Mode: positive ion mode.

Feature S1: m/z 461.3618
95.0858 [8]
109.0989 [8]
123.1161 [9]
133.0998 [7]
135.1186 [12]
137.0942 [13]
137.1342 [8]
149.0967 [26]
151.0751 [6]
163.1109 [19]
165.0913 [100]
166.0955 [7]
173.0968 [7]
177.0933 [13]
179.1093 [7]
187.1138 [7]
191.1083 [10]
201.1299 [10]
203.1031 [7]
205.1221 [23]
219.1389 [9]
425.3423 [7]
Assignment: Ion formula C29H49O4+; adduct and structure open. A better scan would help confirm this. Observed at 4.6 min.
Possible structures for C29H48O4 [M+H]+ (probability): 13'-carboxy-alpha-tocopherol, Cc1c(C)c2c(c(C)c1O)CCC(C)(CCCC(C)CCCC(C)CCCC(C)C(=O)O)O2 0.19 | none of these 0.81

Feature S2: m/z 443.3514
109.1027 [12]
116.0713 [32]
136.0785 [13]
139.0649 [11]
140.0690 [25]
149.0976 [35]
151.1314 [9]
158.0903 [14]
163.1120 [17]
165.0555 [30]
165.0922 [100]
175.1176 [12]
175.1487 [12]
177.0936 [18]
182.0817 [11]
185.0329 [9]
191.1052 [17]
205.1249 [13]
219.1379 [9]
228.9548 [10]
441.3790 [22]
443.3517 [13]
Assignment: Fragments: 165.0922 C10H13O2+, 165.0555 C9H9O3+. Ion formula C29H47O3+; adduct and structure open. Some main peaks are unassigned, so the spectrum may be mixed. Observed at 4.6 min.

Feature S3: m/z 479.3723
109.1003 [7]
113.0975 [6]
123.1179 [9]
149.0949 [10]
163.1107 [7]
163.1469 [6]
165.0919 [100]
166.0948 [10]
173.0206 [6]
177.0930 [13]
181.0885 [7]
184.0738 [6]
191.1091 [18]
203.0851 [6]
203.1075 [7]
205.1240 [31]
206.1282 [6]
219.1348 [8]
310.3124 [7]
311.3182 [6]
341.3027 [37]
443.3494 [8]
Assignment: Ion C29H51O5+, likely [M+H]+ of C29H50O5; structure open. A better scan would help confirm this. Observed at 4.6 min.
Possible structures for C29H50O5 [M+H]+ (probability): Cc1c(C)c2c(c(C)c1O)CCC(C)(CCCC(C)CCCC(C)(O)CCC(O)C(C)(C)O)O2 0.17 | Cc1c(C)c2c(c(C)c1O)CCC(C)(CCCC(CO)CCCC(CO)CCCC(C)CO)O2 0.07 | CCC(O)C(O)CCC(C)(O)CCCC(C)CCCC1(C)CCc2c(C)c(O)c(C)c(C)c2O1 0.05 | none of these 0.71

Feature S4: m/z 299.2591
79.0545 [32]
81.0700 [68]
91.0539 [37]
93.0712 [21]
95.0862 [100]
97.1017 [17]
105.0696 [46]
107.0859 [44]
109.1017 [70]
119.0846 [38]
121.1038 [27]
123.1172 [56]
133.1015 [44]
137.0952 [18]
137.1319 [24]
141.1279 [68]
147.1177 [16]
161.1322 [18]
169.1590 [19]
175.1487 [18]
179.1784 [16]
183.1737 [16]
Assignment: Peaks explained: 109.1017 C8H13+, 95.0862 C7H11+, 81.0700 C6H9+. [M+H]+ of C18H34O3; best candidate, uncertain: 10-Oxooctadecanoic acid, CCCCCCCCC(=O)CCCCCCCCC(=O)O. Observed at 4.7 min.
Possible structures for C18H34O3 [M+H]+ (probability): 10-Oxooctadecanoic acid, CCCCCCCCC(=O)CCCCCCCCC(=O)O 0.63 | none of these 0.37

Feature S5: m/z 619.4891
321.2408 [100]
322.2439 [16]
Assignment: Ion formula probably C36H68NaO6+. Observed at 4.7 min.

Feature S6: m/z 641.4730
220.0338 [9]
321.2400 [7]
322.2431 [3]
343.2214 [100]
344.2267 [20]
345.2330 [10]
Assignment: Formula candidates: C35H65N2O8+ (score 0.16, explains 92%). Observed at 4.7 min.

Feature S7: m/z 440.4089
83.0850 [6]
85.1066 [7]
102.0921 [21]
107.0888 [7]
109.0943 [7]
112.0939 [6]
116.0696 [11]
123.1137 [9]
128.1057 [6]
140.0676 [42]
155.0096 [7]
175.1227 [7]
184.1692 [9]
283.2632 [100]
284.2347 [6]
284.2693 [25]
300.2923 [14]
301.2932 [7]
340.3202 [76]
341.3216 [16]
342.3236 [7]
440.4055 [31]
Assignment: Fragments: 340.3202 C21H42NO2+, 283.2632 C18H35O2+. Ion formula probably C27H54NO3+. Observed at 4.9 min.

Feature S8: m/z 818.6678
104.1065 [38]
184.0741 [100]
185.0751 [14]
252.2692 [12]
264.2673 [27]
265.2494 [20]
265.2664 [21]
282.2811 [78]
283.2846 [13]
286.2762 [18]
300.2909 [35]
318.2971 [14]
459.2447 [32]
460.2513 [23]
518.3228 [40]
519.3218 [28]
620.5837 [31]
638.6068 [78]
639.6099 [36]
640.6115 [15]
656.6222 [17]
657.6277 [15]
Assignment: Precursor loses C6H12O6 to 638.6068. Small ions: 104.1065 C5H14NO+. Possible markers: 104.1065 (choline). Observed at 4.9 min.

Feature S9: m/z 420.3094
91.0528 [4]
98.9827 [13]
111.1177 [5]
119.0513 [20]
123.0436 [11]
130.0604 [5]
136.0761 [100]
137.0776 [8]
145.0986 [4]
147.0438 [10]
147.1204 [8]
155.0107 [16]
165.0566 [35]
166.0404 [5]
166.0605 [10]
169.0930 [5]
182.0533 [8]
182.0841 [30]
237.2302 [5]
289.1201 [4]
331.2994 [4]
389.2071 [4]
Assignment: [M+H]+ of C25H41NO4; probably Tyr-C16:0, CCCCCCCCCCCCCCCC(=O)NC(Cc1ccc(O)cc1)C(=O)O or a near isomer. A better scan would help confirm this. Observed at 4.9 min.
Possible structures for C25H41NO4 [M+H]+ (probability): Tyr-C16:0, CCCCCCCCCCCCCCCC(=O)NC(Cc1ccc(O)cc1)C(=O)O 0.40 | ethyl 3-(4-hydroxyphenyl)-2-(tetradecanoylamino)propanoate, CCCCCCCCCCCCCC(=O)NC(Cc1ccc(O)cc1)C(=O)OCC 0.04 | none of these 0.56

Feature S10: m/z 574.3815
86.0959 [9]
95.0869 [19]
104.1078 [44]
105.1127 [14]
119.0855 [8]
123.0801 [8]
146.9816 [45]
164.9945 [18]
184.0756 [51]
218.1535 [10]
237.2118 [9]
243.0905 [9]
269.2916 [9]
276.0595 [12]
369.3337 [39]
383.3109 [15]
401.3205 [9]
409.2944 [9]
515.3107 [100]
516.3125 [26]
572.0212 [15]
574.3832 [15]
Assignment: Precursor loses C3H9N to 515.3107. Peaks explained: 515.3107 C25H49NaO7P+, 184.0756 C12H10NO+, 146.9816 C2H5NaO4P+. A weak lead: LPC 20:0 or its isomer PC O-20:0, C28H58NO7P, [M+Na]+. Observed at 5.0 min.

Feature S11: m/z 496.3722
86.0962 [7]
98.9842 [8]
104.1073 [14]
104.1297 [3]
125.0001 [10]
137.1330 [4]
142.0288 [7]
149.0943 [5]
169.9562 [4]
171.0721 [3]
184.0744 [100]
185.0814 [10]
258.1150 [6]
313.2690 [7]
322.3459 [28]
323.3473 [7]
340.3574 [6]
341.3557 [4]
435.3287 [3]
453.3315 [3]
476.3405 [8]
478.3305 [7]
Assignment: A weak lead: PC O-17:0, C25H54NO6P, [M+H]+. A better scan would help confirm this. Observed at 5.1 min.

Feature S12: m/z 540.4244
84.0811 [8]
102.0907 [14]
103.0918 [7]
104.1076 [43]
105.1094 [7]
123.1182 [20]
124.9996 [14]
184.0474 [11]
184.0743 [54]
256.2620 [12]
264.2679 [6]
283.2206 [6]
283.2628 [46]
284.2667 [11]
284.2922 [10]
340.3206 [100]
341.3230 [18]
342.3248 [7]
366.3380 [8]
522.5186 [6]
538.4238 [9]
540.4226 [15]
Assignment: Small ions: 104.1076 C5H14NO+, 84.0811 C5H10N+. Possible markers: 104.1076 (choline). Observed at 5.3 min.

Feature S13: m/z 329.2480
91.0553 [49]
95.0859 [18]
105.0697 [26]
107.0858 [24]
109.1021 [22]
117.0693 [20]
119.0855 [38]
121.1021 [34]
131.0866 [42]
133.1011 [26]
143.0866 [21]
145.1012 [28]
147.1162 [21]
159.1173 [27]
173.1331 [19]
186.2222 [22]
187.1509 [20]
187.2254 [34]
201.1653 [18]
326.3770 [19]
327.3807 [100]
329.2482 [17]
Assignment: Fragment formulas: 131.0866 C10H11+, 119.0855 C9H11+, 91.0553 C7H7+. A weak lead: FA 22:6, C22H32O2, [M+H]+. Observed at 5.4 min.

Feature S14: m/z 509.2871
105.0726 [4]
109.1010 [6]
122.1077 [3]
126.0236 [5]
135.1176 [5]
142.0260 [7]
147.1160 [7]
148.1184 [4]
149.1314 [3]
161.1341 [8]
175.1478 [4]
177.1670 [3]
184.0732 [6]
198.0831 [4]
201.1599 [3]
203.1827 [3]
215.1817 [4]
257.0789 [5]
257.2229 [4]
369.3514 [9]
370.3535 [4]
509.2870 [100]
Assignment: Small ions: 135.1176 C10H15+, 109.1010 C8H13+. Observed at 5.4 min.

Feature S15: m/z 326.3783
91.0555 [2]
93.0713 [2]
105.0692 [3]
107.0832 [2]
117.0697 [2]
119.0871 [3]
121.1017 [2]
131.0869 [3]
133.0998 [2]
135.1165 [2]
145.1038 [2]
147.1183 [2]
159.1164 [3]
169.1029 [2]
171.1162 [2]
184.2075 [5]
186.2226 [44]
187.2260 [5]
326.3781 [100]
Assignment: Fragment formulas: 186.2226 C12H28N+, 184.2075 C12H26N+. [M]+ of C22H48N; probably Didecyl-dimethylammonium, CCCCCCCCCC[N+](C)(C)CCCCCCCCCC or a near isomer. Observed at 5.5 min.
Possible structures for C22H48N [M]+ (probability): Didecyl-dimethylammonium, CCCCCCCCCC[N+](C)(C)CCCCCCCCCC 0.80 | none of these 0.20

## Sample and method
Sample origin: Mus musculus
Mass spectrometer: impact
Study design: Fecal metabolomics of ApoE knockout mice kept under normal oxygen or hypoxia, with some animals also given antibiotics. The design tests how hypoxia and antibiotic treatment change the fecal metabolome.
Genotype: ApoE knockout
Material: feces
Study: ApoE-Knockout Mice Hypoxia Antibiotics
Repository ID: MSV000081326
